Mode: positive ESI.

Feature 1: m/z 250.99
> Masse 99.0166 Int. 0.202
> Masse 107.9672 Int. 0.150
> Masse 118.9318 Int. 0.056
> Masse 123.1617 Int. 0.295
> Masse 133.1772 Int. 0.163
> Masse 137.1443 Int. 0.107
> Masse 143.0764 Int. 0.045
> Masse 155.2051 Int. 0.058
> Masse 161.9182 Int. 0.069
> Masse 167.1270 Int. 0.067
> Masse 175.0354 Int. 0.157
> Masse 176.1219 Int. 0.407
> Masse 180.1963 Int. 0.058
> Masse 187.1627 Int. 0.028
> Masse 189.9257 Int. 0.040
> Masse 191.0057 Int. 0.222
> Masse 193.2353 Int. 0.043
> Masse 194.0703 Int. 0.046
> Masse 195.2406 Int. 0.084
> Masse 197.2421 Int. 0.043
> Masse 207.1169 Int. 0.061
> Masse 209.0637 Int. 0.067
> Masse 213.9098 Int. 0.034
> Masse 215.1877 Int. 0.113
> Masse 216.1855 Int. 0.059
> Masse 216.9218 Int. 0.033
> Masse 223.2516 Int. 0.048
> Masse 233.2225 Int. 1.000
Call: Likely inorganic or metal-containing ion. A better scan would help confirm this. Confidence 0.78. Elutes at 90.0 min.

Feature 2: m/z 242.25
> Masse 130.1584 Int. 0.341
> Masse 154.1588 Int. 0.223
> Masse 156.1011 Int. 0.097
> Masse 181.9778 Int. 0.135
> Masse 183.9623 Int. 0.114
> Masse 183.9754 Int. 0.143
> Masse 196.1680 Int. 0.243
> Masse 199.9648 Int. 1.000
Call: Formula: undetermined. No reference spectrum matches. Elutes at 89.3 min.

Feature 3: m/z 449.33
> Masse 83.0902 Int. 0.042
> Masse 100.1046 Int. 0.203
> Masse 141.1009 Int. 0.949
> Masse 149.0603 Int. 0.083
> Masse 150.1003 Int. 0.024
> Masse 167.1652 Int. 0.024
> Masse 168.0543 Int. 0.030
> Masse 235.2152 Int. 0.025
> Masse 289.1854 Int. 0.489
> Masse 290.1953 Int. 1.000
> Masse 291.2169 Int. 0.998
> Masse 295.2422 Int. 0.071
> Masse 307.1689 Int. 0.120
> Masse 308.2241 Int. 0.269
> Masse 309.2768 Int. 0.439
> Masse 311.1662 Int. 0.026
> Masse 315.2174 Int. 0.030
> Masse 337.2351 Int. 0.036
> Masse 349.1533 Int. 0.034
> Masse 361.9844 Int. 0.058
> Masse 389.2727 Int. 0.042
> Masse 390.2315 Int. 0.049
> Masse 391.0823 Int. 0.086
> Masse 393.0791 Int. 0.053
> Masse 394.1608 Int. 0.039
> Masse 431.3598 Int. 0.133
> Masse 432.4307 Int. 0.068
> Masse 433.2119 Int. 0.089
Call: Formula: undetermined. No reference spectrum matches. Elutes at 86.9 min.

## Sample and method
Sample origin: Homo sapiens
Acquired on: LTQ Orbitrap Velos
Treatment: mock infection
Material: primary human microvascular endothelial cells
Extract: MPLEx chloroform phase (lipids)
Time: 0 h
Method: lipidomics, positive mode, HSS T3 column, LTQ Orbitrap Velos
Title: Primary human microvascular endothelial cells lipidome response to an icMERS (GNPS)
Keywords: omics, lipidomics, MERS-CoV
